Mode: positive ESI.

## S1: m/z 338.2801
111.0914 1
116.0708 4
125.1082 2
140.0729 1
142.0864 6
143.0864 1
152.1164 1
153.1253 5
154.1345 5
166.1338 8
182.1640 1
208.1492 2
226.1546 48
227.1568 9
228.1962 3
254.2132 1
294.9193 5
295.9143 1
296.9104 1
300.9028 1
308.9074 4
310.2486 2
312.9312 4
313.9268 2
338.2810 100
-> Best ion formula, uncertain: C19H36N3O2+. Estimated probability 0.58. It comes off at 4.9 min.
Peaks: 116.0708 C5H10NO2+; 142.0864 C7H12NO2+ (C12H24N2 lost); 166.1338 C9H16N3+ (C10H20O2 lost); 226.1546 C11H20N3O2+ (C8H16 lost); 228.1962 C13H26NO2+ (C6H10N2 lost); 338.2810 C19H36N3O2+ precursor

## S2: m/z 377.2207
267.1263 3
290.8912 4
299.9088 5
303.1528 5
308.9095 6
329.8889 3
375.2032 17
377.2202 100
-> Best ion formula, uncertain: C24H29N2O2+. This scan alone may not settle the call. It comes off at 5.0 min.

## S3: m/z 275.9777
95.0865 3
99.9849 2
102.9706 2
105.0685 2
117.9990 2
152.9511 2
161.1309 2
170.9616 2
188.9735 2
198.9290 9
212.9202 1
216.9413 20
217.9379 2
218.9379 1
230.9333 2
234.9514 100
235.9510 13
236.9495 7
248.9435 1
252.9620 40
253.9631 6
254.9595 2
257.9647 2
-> Reads as inorganic or metal-containing ion. Estimated probability 0.80. It comes off at 4.7 min.

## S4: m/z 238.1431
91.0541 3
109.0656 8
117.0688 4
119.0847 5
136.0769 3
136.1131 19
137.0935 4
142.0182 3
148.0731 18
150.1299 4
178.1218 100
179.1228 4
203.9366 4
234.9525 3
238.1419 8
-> C13H20NO3+; most likely C13H19NO3 as [M+H]+. No structure assigned. This scan alone may not settle the call. Estimated probability 0.82. It comes off at 4.9 min.
Peaks: 119.0847 C9H11+ (C4H9NO3 lost); 178.1218 C11H16NO+ (C2H4O2 lost); 238.1419 C13H20NO3+ precursor

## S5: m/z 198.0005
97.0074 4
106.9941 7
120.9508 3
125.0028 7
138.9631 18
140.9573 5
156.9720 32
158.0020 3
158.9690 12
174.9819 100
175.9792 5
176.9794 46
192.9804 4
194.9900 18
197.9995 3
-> Reads as inorganic or metal-containing ion. Estimated probability 0.80. It comes off at 4.3 min.

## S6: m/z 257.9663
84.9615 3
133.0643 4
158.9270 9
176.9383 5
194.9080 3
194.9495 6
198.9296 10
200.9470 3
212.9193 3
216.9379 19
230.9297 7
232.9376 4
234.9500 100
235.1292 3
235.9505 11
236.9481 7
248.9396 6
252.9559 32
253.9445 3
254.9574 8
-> Reads as inorganic or metal-containing ion. Estimated probability 0.80. It comes off at 4.4 min.

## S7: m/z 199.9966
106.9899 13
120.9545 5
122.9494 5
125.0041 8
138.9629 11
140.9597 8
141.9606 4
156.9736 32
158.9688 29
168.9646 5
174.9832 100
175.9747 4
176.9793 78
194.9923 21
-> Reads as inorganic or metal-containing ion. Estimated probability 0.80. It comes off at 4.5 min.

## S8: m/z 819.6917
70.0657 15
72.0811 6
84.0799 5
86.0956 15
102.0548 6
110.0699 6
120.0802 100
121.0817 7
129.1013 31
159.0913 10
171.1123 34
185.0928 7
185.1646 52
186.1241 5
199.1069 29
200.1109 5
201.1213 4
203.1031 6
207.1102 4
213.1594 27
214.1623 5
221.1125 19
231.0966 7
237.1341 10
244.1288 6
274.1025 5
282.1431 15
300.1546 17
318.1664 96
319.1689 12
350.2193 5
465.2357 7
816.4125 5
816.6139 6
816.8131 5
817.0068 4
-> Fragments with one fitting formula: 159.0913 C10H11N2+, 120.0802 C8H10N+, 102.0548 C4H8NO2+, 86.0956 C5H12N+, 72.0811 C4H10N+, 70.0657 C4H8N+. Possible markers: 120.0802 (phenylalanine immonium). It comes off at 4.1 min.

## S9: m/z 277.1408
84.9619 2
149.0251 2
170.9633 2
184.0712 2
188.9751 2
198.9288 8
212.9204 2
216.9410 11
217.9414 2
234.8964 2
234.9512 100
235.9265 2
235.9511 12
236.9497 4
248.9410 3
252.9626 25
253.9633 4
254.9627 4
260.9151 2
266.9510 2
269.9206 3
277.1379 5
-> Reads as inorganic or metal-containing ion. Estimated probability 0.80. It comes off at 5.0 min.

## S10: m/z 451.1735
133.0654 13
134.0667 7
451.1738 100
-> Composition C24H28NaO7+; not identified further. This ion alone may not settle the call. Estimated probability 0.92. It comes off at 5.2 min.
Peaks: 133.0654 C9H9O+; 451.1738 C24H28NaO7+ precursor

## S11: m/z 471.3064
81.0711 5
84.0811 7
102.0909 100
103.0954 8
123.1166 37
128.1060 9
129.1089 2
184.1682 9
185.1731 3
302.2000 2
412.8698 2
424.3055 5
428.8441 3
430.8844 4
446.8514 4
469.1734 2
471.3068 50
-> C24H43N2O7+; most likely C24H42N2O7 as [M+H]+. No structure assigned. Estimated probability 0.79. It comes off at 4.6 min.
Peaks: 84.0811 C5H10N+; 102.0909 C5H12NO+; 123.1166 C9H15+; 128.1060 C7H14NO+; 184.1682 C11H22NO+; 471.3068 C24H43N2O7+ precursor

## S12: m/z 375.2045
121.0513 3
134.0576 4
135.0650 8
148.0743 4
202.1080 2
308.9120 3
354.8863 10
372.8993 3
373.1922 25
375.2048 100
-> Best ion formula, uncertain: C24H27N2O2+. This scan alone may not settle the call. It comes off at 4.7 min.

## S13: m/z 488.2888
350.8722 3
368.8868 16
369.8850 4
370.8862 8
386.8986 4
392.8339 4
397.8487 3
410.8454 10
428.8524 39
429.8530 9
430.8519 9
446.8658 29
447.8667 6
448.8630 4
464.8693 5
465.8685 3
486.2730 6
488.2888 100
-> Best ion formula, uncertain: C28H39N3NaO3+. This scan alone may not settle the call. It comes off at 5.0 min.

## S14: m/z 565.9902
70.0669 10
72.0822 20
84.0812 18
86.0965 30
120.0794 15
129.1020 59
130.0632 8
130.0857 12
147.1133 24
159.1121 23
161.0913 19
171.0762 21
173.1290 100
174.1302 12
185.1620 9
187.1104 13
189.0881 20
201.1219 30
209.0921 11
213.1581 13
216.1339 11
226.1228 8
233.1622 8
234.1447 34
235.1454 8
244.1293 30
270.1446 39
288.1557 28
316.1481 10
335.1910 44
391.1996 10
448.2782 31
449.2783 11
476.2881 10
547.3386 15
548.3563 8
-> Fragments with one fitting formula: 161.0913 C6H13N2O3+, 86.0965 C5H12N+, 84.0812 C5H10N+. Possible markers: 86.0965 (leucine or isoleucine immonium), 84.0812 (lysine or pipecolate immonium). It comes off at 4.1 min.

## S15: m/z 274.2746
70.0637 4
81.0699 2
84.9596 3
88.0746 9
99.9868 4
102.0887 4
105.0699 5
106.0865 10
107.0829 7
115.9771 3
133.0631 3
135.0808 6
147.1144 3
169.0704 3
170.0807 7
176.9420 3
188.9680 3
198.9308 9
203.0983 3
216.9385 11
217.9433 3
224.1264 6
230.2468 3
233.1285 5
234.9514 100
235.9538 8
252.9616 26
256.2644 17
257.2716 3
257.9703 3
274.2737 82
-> Composition C16H36NO2+; not identified further. Much of the strong signal is not assigned to this ion. It comes off at 5.2 min.

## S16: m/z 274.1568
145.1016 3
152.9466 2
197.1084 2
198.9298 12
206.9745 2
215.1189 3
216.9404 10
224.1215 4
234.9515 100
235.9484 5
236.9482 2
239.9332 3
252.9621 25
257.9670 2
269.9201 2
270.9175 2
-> Reads as inorganic or metal-containing ion. Estimated probability 0.80. It comes off at 4.9 min.

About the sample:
Species: Mus musculus
Acquired on: impact
Preparation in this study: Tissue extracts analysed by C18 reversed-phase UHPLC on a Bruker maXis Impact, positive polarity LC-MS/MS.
Sample metadata: material: uterus; method: C18 RP-UHPLC positive maXis Impact; treatment: Candida colonization
Accession: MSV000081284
